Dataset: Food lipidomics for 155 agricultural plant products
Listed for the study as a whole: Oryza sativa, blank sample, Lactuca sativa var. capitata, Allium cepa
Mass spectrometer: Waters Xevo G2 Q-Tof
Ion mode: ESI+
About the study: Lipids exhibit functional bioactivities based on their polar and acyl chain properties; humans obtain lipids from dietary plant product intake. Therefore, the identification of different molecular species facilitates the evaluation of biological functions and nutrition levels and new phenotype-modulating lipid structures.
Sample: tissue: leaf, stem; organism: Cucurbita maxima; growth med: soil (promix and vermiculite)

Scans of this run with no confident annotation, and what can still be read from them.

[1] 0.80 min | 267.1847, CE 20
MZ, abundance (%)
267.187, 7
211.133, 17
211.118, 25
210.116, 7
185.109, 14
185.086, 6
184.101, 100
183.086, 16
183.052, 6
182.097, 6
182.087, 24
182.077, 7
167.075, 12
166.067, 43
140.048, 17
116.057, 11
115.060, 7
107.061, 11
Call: Ion C18H23N2+, likely [M+H]+ of C18H22N2; structure open. A better scan would help confirm this.

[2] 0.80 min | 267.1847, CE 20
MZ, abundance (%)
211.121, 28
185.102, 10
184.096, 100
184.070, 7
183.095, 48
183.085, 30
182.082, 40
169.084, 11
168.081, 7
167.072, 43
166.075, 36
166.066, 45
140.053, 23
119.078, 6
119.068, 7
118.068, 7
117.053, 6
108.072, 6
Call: Neutral losses: C4H8 to 211.121. Composition C18H23N2+; not identified further. A better scan would help confirm this. Some main peaks are unassigned, so the spectrum may be mixed.

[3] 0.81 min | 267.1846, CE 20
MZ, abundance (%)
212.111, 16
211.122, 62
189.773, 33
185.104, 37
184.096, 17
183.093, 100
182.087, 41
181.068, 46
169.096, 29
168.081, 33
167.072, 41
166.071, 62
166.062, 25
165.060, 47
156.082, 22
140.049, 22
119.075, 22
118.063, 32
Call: Neutral losses: C4H8 to 211.122. Ion C18H23N2+, likely [M+H]+ of C18H22N2; structure open. Some main peaks are unassigned, so the spectrum may be mixed.

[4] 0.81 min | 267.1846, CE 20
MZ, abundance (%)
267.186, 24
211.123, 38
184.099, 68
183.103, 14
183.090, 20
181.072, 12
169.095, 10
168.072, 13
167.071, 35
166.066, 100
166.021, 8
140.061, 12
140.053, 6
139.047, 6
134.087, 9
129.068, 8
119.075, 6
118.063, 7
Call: Neutral losses: C4H8 to 211.123. Ion C18H23N2+, likely [M+H]+ of C18H22N2; structure open. A better scan would help confirm this.

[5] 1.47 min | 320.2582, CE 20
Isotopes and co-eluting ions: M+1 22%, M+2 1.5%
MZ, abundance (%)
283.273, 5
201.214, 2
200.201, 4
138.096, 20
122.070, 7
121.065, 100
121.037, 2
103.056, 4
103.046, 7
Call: Composition C20H34NO2+; not identified further. A better scan would help confirm this.

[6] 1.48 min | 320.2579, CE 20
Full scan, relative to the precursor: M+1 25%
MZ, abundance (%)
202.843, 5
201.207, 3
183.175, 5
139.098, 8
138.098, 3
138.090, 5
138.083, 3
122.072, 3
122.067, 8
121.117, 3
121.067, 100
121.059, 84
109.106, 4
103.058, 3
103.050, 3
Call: Composition C20H34NO2+; not identified further. Some main peaks are unassigned, so the spectrum may be mixed.

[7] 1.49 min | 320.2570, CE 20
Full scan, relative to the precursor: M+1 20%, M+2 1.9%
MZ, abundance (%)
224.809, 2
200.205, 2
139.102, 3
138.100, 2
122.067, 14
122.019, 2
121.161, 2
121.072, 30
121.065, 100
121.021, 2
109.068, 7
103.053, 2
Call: Composition C20H34NO2+; not identified further. A better scan would help confirm this.

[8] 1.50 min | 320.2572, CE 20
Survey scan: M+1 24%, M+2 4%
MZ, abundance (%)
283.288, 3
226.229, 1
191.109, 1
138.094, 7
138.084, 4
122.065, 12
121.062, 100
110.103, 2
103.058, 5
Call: Composition C20H34NO2+; not identified further. A better scan would help confirm this. Some main peaks are unassigned, so the spectrum may be mixed.
